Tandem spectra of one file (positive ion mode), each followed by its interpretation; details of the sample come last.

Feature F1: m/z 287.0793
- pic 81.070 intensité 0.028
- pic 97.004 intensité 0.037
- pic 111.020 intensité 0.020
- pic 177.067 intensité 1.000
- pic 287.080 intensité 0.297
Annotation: [M+H]+ of C9H20O6P2; a weak lead is CCC1(COP(C)(=O)OC)COP(C)(=O)OC1 or something close to it. (p = 0.52). Elutes at 21 s.
Peak assignments: 287.080 C9H21O6P2+ precursor; 177.067 C7H14O3P+
Possible structures for C9H20O6P2 [M+H]+ (probability): CCC1(COP(C)(=O)OC)COP(C)(=O)OC1 45%; something else 55%

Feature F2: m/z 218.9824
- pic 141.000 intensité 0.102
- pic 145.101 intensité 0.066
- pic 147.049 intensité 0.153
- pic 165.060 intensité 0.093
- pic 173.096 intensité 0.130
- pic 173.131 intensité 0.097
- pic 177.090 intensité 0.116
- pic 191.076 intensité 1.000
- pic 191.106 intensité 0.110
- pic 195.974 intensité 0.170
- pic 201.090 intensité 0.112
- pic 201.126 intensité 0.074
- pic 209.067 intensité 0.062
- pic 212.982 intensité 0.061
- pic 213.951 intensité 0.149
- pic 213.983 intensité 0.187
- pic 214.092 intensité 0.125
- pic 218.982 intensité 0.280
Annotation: Likely inorganic or metal-containing ion. A better scan would help confirm this. (p = 0.78). Elutes at 34 s.

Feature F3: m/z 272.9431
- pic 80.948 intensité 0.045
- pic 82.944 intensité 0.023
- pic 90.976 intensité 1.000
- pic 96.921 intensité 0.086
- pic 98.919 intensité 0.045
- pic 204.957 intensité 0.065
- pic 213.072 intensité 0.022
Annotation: Likely inorganic or metal-containing ion. (p = 0.80). Elutes at 39 s.

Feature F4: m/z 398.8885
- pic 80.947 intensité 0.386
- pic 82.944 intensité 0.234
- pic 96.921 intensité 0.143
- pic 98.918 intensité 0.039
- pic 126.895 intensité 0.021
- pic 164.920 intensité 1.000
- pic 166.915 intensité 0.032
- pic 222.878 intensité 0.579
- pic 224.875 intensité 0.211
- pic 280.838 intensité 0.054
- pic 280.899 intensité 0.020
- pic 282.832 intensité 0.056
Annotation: Likely inorganic or metal-containing ion. (p = 0.80). Elutes at 40 s.

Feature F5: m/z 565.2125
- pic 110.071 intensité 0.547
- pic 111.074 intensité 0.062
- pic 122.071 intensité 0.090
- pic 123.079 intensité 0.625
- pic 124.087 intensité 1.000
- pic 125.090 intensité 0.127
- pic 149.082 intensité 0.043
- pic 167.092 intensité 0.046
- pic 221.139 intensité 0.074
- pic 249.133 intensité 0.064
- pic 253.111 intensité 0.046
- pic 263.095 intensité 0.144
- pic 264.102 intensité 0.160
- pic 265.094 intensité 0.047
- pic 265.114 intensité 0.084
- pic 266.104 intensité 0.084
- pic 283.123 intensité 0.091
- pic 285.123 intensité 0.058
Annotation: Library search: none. No formula scored well. By mass alone: 124.087 C6H10N3+, 122.071 C6H8N3+, 110.071 C5H8N3+. Commonly read as 110.071 (histidine immonium), though other structures fit. Elutes at 48 s.

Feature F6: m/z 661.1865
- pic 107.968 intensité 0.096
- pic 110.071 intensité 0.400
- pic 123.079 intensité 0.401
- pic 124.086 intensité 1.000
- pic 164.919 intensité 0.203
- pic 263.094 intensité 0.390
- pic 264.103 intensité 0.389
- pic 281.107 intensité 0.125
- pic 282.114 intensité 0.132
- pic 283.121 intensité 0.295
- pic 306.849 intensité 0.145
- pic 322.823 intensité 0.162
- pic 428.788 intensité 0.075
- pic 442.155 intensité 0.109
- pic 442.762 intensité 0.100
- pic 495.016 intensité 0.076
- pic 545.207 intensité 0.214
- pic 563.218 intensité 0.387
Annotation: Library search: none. No formula scored well. By mass alone: 124.086 C6H10N3+, 110.071 C5H8N3+. Commonly read as 110.071 (histidine immonium), though other structures fit. Elutes at 50 s.

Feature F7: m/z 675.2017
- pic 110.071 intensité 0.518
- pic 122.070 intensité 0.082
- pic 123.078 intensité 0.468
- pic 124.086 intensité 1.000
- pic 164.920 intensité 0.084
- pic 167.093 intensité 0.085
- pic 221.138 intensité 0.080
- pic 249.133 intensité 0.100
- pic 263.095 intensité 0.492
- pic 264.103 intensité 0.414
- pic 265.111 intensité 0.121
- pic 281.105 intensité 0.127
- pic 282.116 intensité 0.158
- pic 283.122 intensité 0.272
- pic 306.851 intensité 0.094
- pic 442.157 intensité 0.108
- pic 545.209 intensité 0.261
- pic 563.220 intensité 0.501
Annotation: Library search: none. No formula scored well. By mass alone: 167.093 C7H11N4O+, 124.086 C6H10N3+, 122.070 C6H8N3+, 110.071 C5H8N3+. Commonly read as 110.071 (histidine immonium), though other structures fit. Elutes at 52 s.

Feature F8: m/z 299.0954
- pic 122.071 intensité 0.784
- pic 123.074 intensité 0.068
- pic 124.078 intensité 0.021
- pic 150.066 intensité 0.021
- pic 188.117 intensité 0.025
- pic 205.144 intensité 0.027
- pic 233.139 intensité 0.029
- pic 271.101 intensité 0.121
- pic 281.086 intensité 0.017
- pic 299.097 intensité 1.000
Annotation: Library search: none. No formula scored well. Mass differences fit CO to 271.101. By mass alone: 122.071 C6H8N3+. Elutes at 55 s.

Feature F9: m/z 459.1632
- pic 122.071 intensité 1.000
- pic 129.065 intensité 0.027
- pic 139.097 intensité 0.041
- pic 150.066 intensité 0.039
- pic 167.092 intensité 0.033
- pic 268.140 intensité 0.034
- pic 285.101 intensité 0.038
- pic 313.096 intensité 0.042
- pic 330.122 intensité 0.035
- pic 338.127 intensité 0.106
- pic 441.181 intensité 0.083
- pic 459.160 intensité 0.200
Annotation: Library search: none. Formula candidates: C17H27N6O7S+, score 0.33. By mass alone: 122.071 C6H8N3+. Elutes at 56 s.

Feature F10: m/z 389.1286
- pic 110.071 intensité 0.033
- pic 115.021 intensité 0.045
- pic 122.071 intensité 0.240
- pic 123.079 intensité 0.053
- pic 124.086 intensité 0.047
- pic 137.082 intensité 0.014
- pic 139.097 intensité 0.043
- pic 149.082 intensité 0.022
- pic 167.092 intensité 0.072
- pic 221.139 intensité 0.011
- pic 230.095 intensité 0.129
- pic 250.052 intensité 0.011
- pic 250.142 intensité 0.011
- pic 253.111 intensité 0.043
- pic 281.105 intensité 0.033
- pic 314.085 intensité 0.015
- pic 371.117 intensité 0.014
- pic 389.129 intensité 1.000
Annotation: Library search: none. Formula candidates: C15H25N4O4S2+, score 0.11. By mass alone: 167.092 C7H11N4O+, 149.082 C7H9N4+, 139.097 C6H11N4+, 137.082 C6H9N4+, 124.086 C6H10N3+, 122.071 C6H8N3+, 110.071 C5H8N3+. Elutes at 60 s.

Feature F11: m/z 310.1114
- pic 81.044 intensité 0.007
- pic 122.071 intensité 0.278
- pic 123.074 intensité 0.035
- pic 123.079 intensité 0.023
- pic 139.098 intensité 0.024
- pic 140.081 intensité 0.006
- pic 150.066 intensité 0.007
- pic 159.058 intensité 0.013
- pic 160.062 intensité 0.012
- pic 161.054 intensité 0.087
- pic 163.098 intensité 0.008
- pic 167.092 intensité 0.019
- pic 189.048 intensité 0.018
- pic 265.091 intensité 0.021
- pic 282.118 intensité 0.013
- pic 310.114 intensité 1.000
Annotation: Best ion formula, uncertain: C12H16N5O5+. (p = 0.63). Elutes at 61 s.
Peak assignments: 310.114 C12H16N5O5+ precursor; 167.092 C7H11N4O+; 139.098 C6H11N4+; 123.079 C8H11O+; 122.071 C6H8N3+

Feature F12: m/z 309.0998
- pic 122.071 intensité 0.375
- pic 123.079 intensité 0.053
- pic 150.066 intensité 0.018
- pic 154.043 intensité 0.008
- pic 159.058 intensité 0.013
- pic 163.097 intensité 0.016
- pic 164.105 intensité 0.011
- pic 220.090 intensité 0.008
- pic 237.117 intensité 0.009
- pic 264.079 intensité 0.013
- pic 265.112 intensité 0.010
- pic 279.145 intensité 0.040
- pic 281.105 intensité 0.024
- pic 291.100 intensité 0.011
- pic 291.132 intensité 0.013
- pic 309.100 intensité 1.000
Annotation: Tentatively cycotiamine, CC(=C1CCOC(=O)S1)N(C=O)Cc1cnc(C)nc1N (C13H16N4O3S, [M+H]+). (p = 0.53). Elutes at 70 s.
Peak assignments: 309.100 C13H17N4O3S+ precursor; 281.105 C12H17N4O2S+ (CO lost); 163.097 C8H11N4+; 150.066 C7H8N3O+; 122.071 C6H8N3+
Possible structures for C13H16N4O3S [M+H]+ (probability): cycotiamine, CC(=C1CCOC(=O)S1)N(C=O)Cc1cnc(C)nc1N 53%; something else 47%

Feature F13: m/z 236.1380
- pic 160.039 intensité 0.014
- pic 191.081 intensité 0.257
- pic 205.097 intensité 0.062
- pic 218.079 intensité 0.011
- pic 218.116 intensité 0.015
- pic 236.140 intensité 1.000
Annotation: Likely formula C12H17N3O2 ([M+H]+, ion C12H18N3O2+). (p = 0.77). Elutes at 70 s.
Peak assignments: 236.140 C12H18N3O2+ precursor; 205.097 C11H13N2O2+ (CH5N lost); 191.081 C10H11N2O2+ (C2H7N lost)

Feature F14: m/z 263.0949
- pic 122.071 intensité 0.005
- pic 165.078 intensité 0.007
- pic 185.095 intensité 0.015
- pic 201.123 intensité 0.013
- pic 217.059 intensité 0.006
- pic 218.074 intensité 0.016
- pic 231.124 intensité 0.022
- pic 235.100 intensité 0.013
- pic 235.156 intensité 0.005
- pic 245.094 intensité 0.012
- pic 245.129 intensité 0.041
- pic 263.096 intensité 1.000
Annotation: Composition C12H15N4OS+; not identified further. A better scan would help confirm this. Elutes at 72 s.

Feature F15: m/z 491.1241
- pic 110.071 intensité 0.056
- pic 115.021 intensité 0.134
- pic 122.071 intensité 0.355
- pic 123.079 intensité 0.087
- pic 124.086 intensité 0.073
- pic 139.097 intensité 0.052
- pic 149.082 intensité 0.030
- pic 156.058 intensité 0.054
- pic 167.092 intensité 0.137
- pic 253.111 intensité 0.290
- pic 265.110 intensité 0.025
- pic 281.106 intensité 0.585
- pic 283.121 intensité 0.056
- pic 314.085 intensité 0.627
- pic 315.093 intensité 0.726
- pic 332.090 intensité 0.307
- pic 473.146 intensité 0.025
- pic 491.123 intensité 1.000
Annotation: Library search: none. No formula scored well. Mass differences fit C6H8O6 to 315.093. By mass alone: 167.092 C7H11N4O+, 139.097 C6H11N4+, 124.086 C6H10N3+, 122.071 C6H8N3+, 110.071 C5H8N3+. Elutes at 72 s.

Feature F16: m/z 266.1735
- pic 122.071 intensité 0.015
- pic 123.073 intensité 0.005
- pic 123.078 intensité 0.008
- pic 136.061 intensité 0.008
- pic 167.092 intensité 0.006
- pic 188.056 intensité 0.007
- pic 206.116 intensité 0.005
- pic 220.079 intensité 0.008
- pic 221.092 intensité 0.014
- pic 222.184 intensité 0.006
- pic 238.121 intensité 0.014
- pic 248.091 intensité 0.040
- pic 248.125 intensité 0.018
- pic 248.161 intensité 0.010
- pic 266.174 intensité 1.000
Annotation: Composition C15H24NO3+; not identified further. A better scan would help confirm this. Elutes at 74 s.

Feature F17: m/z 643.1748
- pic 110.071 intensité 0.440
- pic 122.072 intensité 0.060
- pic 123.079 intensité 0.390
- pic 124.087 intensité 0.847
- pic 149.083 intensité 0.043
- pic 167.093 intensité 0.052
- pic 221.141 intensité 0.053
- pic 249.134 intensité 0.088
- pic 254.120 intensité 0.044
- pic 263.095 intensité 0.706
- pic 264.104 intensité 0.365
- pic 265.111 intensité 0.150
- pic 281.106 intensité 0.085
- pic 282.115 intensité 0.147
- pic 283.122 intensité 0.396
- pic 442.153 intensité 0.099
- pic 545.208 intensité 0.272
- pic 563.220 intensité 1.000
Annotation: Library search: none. No formula scored well. Mass differences fit SO3 to 563.220. By mass alone: 124.087 C6H10N3+, 110.071 C5H8N3+. Commonly read as 110.071 (histidine immonium), though other structures fit. Elutes at 74 s.

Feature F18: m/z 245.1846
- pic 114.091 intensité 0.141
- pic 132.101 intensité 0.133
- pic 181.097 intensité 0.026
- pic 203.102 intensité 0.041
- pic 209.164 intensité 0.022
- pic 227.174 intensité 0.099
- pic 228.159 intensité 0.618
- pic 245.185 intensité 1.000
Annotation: Likely N-(6-aminohexanoyl)-6-aminohexanoic acid, NCCCCCC(=O)NCCCCCC(=O)O (C12H24N2O3, [M+H]+). Likely class: Fatty Acyls. (p = 0.73). Elutes at 79 s.
Peak assignments: 245.185 C12H25N2O3+ precursor; 228.159 C12H22NO3+ (NH3 lost); 227.174 C12H23N2O2+ (H2O lost); 132.101 C6H14NO2+ (*NCCCCCC(=O)O); 114.091 C6H12NO+ (*C(=O)CCCCCN)
Possible structures for C12H24N2O3 [M+H]+ (probability): N-(6-aminohexanoyl)-6-aminohexanoic acid, NCCCCCC(=O)NCCCCCC(=O)O 73%; something else 27%

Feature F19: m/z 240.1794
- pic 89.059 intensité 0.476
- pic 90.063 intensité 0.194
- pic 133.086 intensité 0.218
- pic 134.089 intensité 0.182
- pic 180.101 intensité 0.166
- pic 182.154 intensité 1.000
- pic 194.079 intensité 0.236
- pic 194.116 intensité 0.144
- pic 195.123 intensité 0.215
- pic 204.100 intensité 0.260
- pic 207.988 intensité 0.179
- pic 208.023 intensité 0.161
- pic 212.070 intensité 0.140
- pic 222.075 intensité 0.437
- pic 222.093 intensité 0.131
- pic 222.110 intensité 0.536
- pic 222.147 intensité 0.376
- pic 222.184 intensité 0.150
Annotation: Best ion formula, uncertain: C10H26NO5+. A better scan would help confirm this. Elutes at 85 s.

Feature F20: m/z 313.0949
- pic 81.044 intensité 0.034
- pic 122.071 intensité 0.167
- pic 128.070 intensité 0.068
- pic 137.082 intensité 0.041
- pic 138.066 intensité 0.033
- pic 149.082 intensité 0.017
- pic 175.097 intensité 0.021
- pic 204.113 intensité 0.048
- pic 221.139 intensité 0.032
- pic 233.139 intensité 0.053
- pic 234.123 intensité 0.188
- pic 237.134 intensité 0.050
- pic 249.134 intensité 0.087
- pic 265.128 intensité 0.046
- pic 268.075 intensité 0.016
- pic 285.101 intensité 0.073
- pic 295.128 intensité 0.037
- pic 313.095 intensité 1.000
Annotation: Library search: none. Formula candidates: C12H17N4O4S+, score 0.66. If right, neutral C12H16N4O4S, [M+H]+. Under C12H17N4O4S+: main product ions: 285.101 C11H17N4O3S+, 268.075 C11H14N3O3S+, 265.128 C12H17N4O3+, 249.134 C12H17N4O2+, 237.134 C11H17N4O2+, 234.123 C12H16N3O2+, 233.139 C12H17N4O+, 221.139 C11H17N4O+, 204.113 C11H14N3O+, 175.097 C9H11N4+, 149.082 C7H9N4+, 138.066 C6H8N3O+, 137.082 C6H9N4+, 128.070 C6H10NO2+, 122.071 C6H8N3+, 81.044 C4H5N2+. Mass differences fit CO to 285.101, SO3 to 233.139. Elutes at 94 s.

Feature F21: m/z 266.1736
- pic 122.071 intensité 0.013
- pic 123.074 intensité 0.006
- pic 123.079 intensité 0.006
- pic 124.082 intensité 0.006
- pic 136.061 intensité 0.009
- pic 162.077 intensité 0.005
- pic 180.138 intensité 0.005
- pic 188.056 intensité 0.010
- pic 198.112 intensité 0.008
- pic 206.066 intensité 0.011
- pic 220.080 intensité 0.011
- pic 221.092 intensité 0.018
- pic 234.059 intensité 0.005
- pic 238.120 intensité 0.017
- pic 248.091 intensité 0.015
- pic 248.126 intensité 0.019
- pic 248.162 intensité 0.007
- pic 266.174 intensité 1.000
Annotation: Best ion formula, uncertain: C15H24NO3+. The call may need more than this one scan. Elutes at 95 s.

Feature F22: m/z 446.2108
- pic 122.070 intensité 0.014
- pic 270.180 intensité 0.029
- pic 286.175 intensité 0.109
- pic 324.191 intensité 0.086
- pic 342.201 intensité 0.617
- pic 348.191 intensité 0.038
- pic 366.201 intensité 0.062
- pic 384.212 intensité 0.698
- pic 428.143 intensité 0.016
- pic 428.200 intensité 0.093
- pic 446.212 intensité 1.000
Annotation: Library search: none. Formula candidates: C19H32N3O9+, score 0.86. If right, neutral C19H31N3O9, [M+H]+. Under C19H32N3O9+: assigned ions: 428.200 C19H30N3O8+, 384.212 C18H30N3O6+, 366.201 C18H28N3O5+, 348.191 C18H26N3O4+, 342.201 C16H28N3O5+, 324.191 C16H26N3O4+, 286.175 C13H24N3O4+, 270.180 C13H24N3O3+. Mass differences fit H2O to 428.200. Elutes at 104 s.

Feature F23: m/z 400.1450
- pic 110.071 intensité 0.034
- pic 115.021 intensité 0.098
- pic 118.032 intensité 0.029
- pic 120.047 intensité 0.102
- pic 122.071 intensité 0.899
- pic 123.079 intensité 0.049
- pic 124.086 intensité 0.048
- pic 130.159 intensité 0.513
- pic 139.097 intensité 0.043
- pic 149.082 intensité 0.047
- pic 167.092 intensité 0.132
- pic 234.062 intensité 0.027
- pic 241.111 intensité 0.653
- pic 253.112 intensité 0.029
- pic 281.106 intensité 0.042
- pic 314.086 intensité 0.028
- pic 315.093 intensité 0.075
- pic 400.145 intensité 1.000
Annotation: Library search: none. No formula scored well. By mass alone: 167.092 C7H11N4O+, 149.082 C7H9N4+, 130.159 C8H20N+, 124.086 C6H10N3+, 122.071 C6H8N3+. Elutes at 109 s.

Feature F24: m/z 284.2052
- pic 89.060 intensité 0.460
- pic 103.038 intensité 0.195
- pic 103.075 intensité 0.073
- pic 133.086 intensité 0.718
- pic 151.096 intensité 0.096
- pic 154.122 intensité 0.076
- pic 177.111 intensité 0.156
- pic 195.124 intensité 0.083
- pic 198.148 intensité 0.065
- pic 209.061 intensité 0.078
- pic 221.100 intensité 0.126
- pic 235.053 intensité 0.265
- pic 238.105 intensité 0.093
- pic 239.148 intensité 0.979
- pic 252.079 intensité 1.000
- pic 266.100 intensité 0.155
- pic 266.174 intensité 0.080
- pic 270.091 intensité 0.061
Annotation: Likely formula C12H26O6 ([M+NH4]+, ion C12H30NO6+). (p = 0.79). Elutes at 114 s.
Peak assignments: 239.148 C10H23O6+ (C2H7N lost); 198.148 C11H20NO2+ (CH10O4 lost); 154.122 C9H16NO+; 151.096 C6H15O4+; 133.086 C6H13O3+; 103.075 C5H11O2+; 103.038 C4H7O3+; 89.060 C4H9O2+

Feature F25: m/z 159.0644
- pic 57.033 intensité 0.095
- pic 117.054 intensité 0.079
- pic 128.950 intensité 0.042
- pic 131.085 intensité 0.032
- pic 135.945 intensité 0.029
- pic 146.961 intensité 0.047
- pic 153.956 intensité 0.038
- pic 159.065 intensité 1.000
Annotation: Best ion formula, uncertain: C7H11O4+. Elutes at 117 s.

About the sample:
Source given for the study: environmental samples
Mass spectrometer: LTQ Orbitrap Elite
Preparation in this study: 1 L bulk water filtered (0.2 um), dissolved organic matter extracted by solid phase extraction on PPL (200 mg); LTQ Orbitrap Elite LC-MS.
Material: bulk seawater dissolved organic matter
Extract: solid phase extraction, PPL 200 mg
Title: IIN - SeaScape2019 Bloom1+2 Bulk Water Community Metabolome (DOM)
